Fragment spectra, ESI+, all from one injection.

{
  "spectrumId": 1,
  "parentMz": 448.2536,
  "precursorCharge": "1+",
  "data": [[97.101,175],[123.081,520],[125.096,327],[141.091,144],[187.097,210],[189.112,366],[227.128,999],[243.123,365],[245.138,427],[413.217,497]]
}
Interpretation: Ion formula probably C21H38NO9+. Eluted at 3.7 min.
Fragment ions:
97.101 C7H13+
123.081 C8H11O+
125.096 C8H13O+
141.091 C8H13O2+
187.097 C9H15O4+
189.112 C9H17O4+
227.128 C12H19O4+
243.123 C12H19O5+
245.138 C12H21O5+
413.217 C21H33O8+

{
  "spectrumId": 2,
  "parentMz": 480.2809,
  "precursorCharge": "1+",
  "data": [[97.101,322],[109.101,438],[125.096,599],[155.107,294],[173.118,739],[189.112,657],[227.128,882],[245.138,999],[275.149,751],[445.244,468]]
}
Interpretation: Ion formula probably C22H42NO10+. Eluted at 3.7 min.
Fragment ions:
97.101 C7H13+
109.101 C8H13+
125.096 C8H13O+
155.107 C9H15O2+
173.118 C9H17O3+
189.112 C9H17O4+
227.128 C12H19O4+
245.138 C12H21O5+
275.149 C13H23O6+
445.244 C22H37O9+

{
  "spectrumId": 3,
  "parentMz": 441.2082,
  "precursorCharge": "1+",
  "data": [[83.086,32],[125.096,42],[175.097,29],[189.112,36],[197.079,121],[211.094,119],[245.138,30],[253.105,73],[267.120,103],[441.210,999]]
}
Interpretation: Ion formula probably C20H34NaO9+. Eluted at 3.7 min.
Fragment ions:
83.086 C6H11+
125.096 C8H13O+
175.097 C8H15O4+
189.112 C9H17O4+
197.079 C8H14NaO4+
211.094 C9H16NaO4+
245.138 C12H21O5+
253.105 C11H18NaO5+
267.120 C12H20NaO5+
441.210 C20H34NaO9+ (precursor)

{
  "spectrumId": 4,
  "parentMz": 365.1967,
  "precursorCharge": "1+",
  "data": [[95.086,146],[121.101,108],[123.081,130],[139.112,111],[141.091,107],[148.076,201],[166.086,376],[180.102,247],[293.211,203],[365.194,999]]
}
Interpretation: Ion formula probably C20H29O6+. A better scan would help confirm this. Confidence 0.88. Eluted at 3.5 min.
Fragment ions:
95.086 C7H11+
123.081 C8H11O+
139.112 C9H15O+
141.091 C8H13O2+
293.211 C18H29O3+
365.194 C20H29O6+ (precursor)
Ranked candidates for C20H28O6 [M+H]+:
0.07 Amarolide, CC1CC(O)C(=O)C2(C)C1CC1OC(=O)CC3C(C)C(=O)C(O)C2C13C
0.03 CC12CCCC3(C)C1C(CC1(CO1)C31CCC3(COC(O)C3)O1)OC2=O
0.90 something else

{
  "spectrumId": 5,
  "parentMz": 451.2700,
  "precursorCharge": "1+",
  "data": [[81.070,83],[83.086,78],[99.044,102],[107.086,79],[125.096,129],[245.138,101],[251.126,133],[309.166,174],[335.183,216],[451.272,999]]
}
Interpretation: Ion formula probably C25H39O7+. A better scan would help confirm this. Confidence 0.54. Eluted at 3.7 min.
Fragment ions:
81.070 C6H9+
83.086 C6H11+
99.044 C5H7O2+
107.086 C8H11+
125.096 C8H13O+
245.138 C12H21O5+
451.272 C25H39O7+ (precursor)

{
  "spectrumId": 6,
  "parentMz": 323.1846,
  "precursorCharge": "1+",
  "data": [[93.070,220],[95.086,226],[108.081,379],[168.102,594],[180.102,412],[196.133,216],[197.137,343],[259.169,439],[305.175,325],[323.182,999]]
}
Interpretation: Precursor loses H2O to 305.175, CH2O2 + H2O to 259.169. Low-mass fragments fit 108.081 C7H10N+, 95.086 C7H11+, 93.070 C7H9+. Eluted at 3.7 min.

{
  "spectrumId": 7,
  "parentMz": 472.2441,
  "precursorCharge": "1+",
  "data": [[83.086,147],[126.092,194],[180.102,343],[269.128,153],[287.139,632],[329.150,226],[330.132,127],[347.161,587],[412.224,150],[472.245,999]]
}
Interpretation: Ion formula probably C25H34N3O6+. Confidence 0.59. Eluted at 3.5 min.
Fragment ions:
83.086 C6H11+
126.092 C7H12NO+
180.102 C10H14NO2+
269.128 C16H17N2O2+
287.139 C16H19N2O3+
329.150 C18H21N2O4+
330.132 C18H20NO5+
347.161 C18H23N2O5+
412.224 C23H30N3O4+
472.245 C25H34N3O6+ (precursor)

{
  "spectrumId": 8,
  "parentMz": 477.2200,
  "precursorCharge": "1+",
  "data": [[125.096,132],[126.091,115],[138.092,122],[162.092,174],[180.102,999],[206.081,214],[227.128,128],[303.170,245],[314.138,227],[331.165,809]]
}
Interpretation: Not annotated. Eluted at 3.5 min.

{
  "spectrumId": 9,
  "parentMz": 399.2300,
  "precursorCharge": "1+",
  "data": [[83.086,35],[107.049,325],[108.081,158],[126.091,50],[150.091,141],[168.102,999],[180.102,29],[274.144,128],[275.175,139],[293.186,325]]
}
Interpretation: C23H31N2O4+; most likely C23H30N2O4 as [M+H]+. No structure assigned. Confidence 0.84. Eluted at 3.7 min.
Fragment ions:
107.049 C7H7O+
108.081 C7H10N+
126.091 C7H12NO+
150.091 C9H12NO+
168.102 C9H14NO2+
274.144 C16H20NO3+
275.175 C16H23N2O2+
293.186 C16H25N2O3+

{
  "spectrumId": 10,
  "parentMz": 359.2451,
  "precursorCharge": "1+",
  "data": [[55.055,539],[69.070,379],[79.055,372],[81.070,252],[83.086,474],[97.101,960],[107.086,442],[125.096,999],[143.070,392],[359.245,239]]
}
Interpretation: Ion formula probably C19H35O6+. A better scan would help confirm this. Confidence 0.56. Eluted at 3.6 min.
Fragment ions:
55.055 C4H7+
69.070 C5H9+
79.055 C6H7+
81.070 C6H9+
83.086 C6H11+
97.101 C7H13+
107.086 C8H11+
125.096 C8H13O+
143.070 C7H11O3+
359.245 C19H35O6+ (precursor)

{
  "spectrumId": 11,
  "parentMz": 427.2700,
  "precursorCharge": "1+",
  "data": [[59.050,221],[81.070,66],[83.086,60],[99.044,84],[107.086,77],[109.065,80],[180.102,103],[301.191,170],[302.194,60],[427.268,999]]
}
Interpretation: Low-mass fragments fit 107.086 C8H11+, 83.086 C6H11+, 81.070 C6H9+, 59.050 C3H7O+. Ranked ion formulas (unconfirmed): C24H35N4O3+ (95% of fragment height). Eluted at 3.6 min.

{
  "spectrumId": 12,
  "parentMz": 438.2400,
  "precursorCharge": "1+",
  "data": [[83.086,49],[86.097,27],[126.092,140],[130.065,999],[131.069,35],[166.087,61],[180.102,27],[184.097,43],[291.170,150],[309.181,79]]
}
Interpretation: C25H32N3O4+; most likely C25H31N3O4 as [M+H]+. No structure assigned. Confidence 0.74. Eluted at 3.6 min.
Fragment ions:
83.086 C6H11+
126.092 C7H12NO+
130.065 C9H8N+
166.087 C9H12NO2+
184.097 C9H14NO3+
291.170 C16H23N2O3+
309.181 C16H25N2O4+

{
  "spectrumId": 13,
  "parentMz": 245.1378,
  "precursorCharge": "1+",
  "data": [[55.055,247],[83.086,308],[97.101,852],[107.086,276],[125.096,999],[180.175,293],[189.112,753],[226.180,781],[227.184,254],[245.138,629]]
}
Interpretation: Ion formula probably C12H21O5+. Confidence 0.67. Eluted at 3.7 min.
Fragment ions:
55.055 C4H7+
83.086 C6H11+
97.101 C7H13+
107.086 C8H11+
125.096 C8H13O+
189.112 C9H17O4+
245.138 C12H21O5+ (precursor)

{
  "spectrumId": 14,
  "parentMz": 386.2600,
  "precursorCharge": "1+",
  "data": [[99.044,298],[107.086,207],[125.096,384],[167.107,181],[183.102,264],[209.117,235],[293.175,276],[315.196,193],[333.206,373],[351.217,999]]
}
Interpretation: Low-mass fragments fit 107.086 C8H11+. Eluted at 3.6 min.

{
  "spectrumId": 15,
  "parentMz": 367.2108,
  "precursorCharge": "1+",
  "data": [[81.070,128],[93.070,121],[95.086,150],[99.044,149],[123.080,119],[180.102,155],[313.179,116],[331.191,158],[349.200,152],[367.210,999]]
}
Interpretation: C20H31O6+; most likely C20H30O6 as [M+H]+. No structure assigned. A better scan would help confirm this. Confidence 0.72. Eluted at 3.7 min.
Fragment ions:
81.070 C6H9+
93.070 C7H9+
95.086 C7H11+
99.044 C5H7O2+
123.080 C8H11O+
313.179 C20H25O3+
331.191 C20H27O4+
349.200 C20H29O5+
367.210 C20H31O6+ (precursor)

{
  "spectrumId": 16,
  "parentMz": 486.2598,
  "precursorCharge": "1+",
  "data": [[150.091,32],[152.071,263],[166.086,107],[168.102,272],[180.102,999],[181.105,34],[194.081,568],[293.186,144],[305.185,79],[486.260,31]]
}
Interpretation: C26H36N3O6+; most likely C26H35N3O6 as [M+H]+. No structure assigned. Confidence 0.81. Eluted at 3.6 min.
Fragment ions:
152.071 C8H10NO2+
166.086 C9H12NO2+
168.102 C9H14NO2+
180.102 C10H14NO2+
194.081 C10H12NO3+
293.186 C16H25N2O3+
305.185 C17H25N2O3+
486.260 C26H36N3O6+ (precursor)
Ranked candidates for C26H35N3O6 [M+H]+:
0.12 CCC1C(=O)NC(Cc2[nH]c(Cc3[nH]c(C=O)c(C)c3CCC(=O)O)c(CCC(=O)O)c2C)C1C (in silico)
0.88 something else

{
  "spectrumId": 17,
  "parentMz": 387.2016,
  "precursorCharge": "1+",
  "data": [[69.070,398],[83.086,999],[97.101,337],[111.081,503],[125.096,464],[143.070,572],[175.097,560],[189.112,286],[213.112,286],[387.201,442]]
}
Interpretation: C19H31O8+; most likely C19H30O8 as [M+H]+. No structure assigned. Confidence 0.77. Eluted at 3.5 min.
Fragment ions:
69.070 C5H9+
83.086 C6H11+
97.101 C7H13+
111.081 C7H11O+
125.096 C8H13O+
143.070 C7H11O3+
175.097 C8H15O4+
189.112 C9H17O4+
213.112 C11H17O4+
387.201 C19H31O8+ (precursor)

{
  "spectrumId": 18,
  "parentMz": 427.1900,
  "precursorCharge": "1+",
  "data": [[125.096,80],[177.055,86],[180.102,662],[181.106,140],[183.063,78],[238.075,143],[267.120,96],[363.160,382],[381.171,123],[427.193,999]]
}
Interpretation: Not annotated. Eluted at 3.5 min.

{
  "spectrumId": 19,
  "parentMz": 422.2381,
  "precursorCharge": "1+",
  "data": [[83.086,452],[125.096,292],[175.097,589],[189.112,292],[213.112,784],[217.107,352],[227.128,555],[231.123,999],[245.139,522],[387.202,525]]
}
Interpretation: Ion formula probably C19H36NO9+. Eluted at 3.5 min.
Fragment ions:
83.086 C6H11+
125.096 C8H13O+
175.097 C8H15O4+
189.112 C9H17O4+
213.112 C11H17O4+
217.107 C10H17O5+
227.128 C12H19O4+
231.123 C11H19O5+
245.139 C12H21O5+
387.202 C19H31O8+

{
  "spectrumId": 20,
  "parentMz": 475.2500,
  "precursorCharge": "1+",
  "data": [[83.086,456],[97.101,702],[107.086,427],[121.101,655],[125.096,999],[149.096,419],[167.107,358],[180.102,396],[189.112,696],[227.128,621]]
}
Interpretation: Low-mass fragments fit 107.086 C8H11+, 97.101 C7H13+, 83.086 C6H11+. Eluted at 3.6 min.

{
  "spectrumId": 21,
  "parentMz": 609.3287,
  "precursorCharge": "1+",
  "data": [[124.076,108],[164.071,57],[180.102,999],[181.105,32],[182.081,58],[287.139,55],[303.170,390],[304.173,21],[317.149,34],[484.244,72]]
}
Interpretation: C33H45N4O7+; most likely C33H44N4O7 as [M+H]+. No structure assigned. Confidence 0.87. Eluted at 3.6 min.
Fragment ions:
124.076 C7H10NO+
164.071 C9H10NO2+
180.102 C10H14NO2+
182.081 C9H12NO3+
287.139 C16H19N2O3+
303.170 C17H23N2O3+
484.244 C26H34N3O6+
Ranked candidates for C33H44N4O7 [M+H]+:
0.30 CCC1=C(C)C(Cc2[nH]c(Cc3[nH]c(CC4NC(=O)C(C)=C4CCO)c(C)c3CCC(=O)O)c(CCC(=O)O)c2C)NC1=O
0.04 CC=C1C(=O)NC(Cc2[nH]c(Cc3[nH]c(=CC4NC(=O)C(C)C4CC)c(=CO)c3CCC(=O)O)c(CCC(=O)O)c2C)C1C
0.04 CCC1C(=O)NC(Cc2[nH]c(Cc3[nH]c(C=C4NC(=O)C(C)C4CC)c(C)c3CCC(=O)O)c(CCC(=O)O)c2C)C1=CO
0.62 something else

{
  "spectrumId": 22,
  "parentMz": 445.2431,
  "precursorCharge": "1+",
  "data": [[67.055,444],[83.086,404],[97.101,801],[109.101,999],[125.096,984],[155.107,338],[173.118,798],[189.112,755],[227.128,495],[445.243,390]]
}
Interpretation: C22H37O9+; most likely C22H36O9 as [M+H]+. No structure assigned. Confidence 0.72. Eluted at 3.7 min.
Fragment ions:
67.055 C5H7+
83.086 C6H11+
97.101 C7H13+
109.101 C8H13+
125.096 C8H13O+
155.107 C9H15O2+
173.118 C9H17O3+
189.112 C9H17O4+
227.128 C12H19O4+
445.243 C22H37O9+ (precursor)

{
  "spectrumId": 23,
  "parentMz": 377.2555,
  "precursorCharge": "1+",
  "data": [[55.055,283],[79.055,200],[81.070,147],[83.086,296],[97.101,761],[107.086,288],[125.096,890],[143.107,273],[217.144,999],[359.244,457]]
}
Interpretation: Ion formula probably C19H37O7+. Eluted at 3.6 min.
Fragment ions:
55.055 C4H7+
79.055 C6H7+
81.070 C6H9+
83.086 C6H11+
97.101 C7H13+
107.086 C8H11+
125.096 C8H13O+
143.107 C8H15O2+
217.144 C11H21O4+
359.244 C19H35O6+

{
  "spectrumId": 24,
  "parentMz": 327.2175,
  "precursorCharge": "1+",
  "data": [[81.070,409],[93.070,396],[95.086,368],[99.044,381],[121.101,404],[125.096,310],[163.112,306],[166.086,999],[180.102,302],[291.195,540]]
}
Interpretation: Ion formula probably C18H31O5+. Confidence 0.79. Eluted at 3.6 min.
Fragment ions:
81.070 C6H9+
93.070 C7H9+
95.086 C7H11+
99.044 C5H7O2+
125.096 C8H13O+
163.112 C11H15O+
291.195 C18H27O3+

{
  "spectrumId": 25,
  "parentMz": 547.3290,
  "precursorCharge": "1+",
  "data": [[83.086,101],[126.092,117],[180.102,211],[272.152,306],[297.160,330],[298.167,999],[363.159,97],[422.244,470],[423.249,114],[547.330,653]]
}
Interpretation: Ion formula probably C32H43N4O4+. A better scan would help confirm this. Confidence 0.68. Eluted at 3.5 min.
Fragment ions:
83.086 C6H11+
126.092 C7H12NO+
180.102 C10H14NO2+
272.152 C16H20N2O2+•
297.160 C18H21N2O2+
298.167 C18H22N2O2+•
363.159 C23H23O4+
422.244 C25H32N3O3+
547.330 C32H43N4O4+ (precursor)

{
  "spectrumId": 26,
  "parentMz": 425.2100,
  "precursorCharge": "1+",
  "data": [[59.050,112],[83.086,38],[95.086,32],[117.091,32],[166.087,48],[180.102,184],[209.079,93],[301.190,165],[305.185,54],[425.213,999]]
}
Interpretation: Low-mass fragments fit 95.086 C7H11+, 83.086 C6H11+, 59.050 C3H7O+. Ranked ion formulas (unconfirmed): C21H33N2O5S+ (93% of fragment height). Eluted at 3.5 min.

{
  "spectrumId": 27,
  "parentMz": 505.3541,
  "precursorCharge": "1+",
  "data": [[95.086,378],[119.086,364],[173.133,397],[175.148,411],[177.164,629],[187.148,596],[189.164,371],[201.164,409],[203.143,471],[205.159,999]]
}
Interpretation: Tentatively Arjungenin, CC1(C)CCC2(C(=O)O)CCC3(C)C(=CCC4C5(C)CC(O)C(O)C(C)(CO)C5CCC43C)C2C1O or a related isomer (C30H48O6, [M+H]+). Likely class: Prenol lipids. Confidence 0.58. Eluted at 3.7 min.
Fragment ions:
95.086 C7H11+
119.086 C9H11+
173.133 C13H17+
175.148 C13H19+
177.164 C13H21+
187.148 C14H19+
189.164 C14H21+
201.164 C15H21+
203.143 C14H19O+
205.159 C14H21O+
Ranked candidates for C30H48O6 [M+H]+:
0.15 Myrianthic acid, CC1CCC2(C(=O)O)CCC3(C)C(=CCC4C5(C)CC(O)C(O)C(C)(CO)C5CCC43C)C2C1(C)O
0.10 Arjungenin, CC1(C)CCC2(C(=O)O)CCC3(C)C(=CCC4C5(C)CC(O)C(O)C(C)(CO)C5CCC43C)C2C1O
0.04 1,2,3,19-Tetrahydroxyurs-12-en-28-oic acid, CC1CCC2(C(=O)O)CCC3(C)C(=CCC4C5(C)C(O)C(O)C(O)C(C)(C)C5CCC43C)C2C1(C)O
0.71 something else

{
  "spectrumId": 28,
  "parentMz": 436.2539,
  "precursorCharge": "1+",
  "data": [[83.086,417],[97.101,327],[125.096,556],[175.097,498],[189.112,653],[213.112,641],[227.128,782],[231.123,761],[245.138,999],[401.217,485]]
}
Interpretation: Ion formula probably C20H38NO9+. Eluted at 3.7 min.
Fragment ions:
83.086 C6H11+
97.101 C7H13+
125.096 C8H13O+
175.097 C8H15O4+
189.112 C9H17O4+
213.112 C11H17O4+
227.128 C12H19O4+
231.123 C11H19O5+
245.138 C12H21O5+
401.217 C20H33O8+

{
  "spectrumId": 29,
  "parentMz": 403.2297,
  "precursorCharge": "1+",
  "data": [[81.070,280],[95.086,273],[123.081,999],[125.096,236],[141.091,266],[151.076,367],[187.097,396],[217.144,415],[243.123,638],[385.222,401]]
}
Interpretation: Low-mass fragments fit 95.086 C7H11+, 81.070 C6H9+. Eluted at 3.5 min.

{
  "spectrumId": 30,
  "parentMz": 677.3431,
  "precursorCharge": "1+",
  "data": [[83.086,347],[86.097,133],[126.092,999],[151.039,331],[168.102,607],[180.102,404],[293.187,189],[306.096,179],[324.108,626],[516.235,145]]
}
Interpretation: Low-mass fragments fit 86.097 C5H12N+, 83.086 C6H11+. Eluted at 3.6 min.

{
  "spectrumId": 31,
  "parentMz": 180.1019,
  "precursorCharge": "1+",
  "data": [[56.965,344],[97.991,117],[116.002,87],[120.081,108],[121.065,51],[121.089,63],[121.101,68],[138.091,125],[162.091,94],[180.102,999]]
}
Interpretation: Composition C10H14NO2+; not identified further. May be an in-source fragment. Eluted at 3.6 min.

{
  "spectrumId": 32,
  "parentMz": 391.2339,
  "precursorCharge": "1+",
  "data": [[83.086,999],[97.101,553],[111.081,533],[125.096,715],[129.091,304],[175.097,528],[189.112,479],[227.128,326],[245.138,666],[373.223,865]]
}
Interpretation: Ion formula probably C19H35O8+. Eluted at 3.6 min.
Fragment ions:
83.086 C6H11+
97.101 C7H13+
111.081 C7H11O+
125.096 C8H13O+
129.091 C7H13O2+
175.097 C8H15O4+
189.112 C9H17O4+
227.128 C12H19O4+
245.138 C12H21O5+
373.223 C19H33O7+

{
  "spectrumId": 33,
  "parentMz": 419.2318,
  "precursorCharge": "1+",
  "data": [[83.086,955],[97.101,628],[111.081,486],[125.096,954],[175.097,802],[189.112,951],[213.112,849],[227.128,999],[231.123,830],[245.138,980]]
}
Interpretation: Low-mass fragments fit 97.101 C7H13+, 83.086 C6H11+. Ranked ion formulas (unconfirmed): C18H35N4O5S+ (92% of fragment height). Eluted at 3.7 min.

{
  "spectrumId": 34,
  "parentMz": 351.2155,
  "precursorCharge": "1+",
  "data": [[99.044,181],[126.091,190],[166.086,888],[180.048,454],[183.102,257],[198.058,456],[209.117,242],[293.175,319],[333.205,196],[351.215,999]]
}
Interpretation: Ion formula probably C20H31O5+. Confidence 0.53. Eluted at 3.5 min.
Fragment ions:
99.044 C5H7O2+
183.102 C10H15O3+
209.117 C12H17O3+
293.175 C17H25O4+
333.205 C20H29O4+
351.215 C20H31O5+ (precursor)

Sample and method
Organism: Homo sapiens
Instrument: Q Exactive
Clinical group: healthy
Method: C18 positive ESI, Q Exactive
Material: feces
Extract: ethanol-water (9:1)
Project: Amerindians UrbanizationGradient
